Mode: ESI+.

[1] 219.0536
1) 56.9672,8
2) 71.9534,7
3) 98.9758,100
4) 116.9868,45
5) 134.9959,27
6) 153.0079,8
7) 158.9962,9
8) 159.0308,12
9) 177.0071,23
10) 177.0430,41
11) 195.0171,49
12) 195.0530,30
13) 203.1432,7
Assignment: Neutral losses: C2H2O to 177.0430, C3H6 to 177.0071. No confident formula. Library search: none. RT = 1092 s

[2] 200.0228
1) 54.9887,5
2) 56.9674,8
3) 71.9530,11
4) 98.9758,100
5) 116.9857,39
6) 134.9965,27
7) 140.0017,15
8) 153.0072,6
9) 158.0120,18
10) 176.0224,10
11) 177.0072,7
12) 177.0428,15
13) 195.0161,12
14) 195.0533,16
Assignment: Reads as calcium adduct ion (CaC6H10NO4+). Confidence 0.80. RT = 1089 s

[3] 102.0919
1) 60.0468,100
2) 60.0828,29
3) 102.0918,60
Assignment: Neutral losses: C2H2O to 60.0828. Best ion formula, uncertain: C5H12NO+. RT = 1139 s

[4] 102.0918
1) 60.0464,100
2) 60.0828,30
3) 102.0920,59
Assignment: Neutral losses: C2H2O to 60.0828, C3H6 to 60.0464. Best ion formula, uncertain: C5H12NO+. RT = 1091 s

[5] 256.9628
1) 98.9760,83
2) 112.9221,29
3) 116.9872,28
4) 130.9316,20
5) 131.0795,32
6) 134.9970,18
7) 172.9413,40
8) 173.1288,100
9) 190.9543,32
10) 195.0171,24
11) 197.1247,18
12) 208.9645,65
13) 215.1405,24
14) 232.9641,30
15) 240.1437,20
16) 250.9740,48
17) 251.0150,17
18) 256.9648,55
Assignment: No confident formula. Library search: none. RT = 1090 s

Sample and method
Run type: pooled QC
Dataset: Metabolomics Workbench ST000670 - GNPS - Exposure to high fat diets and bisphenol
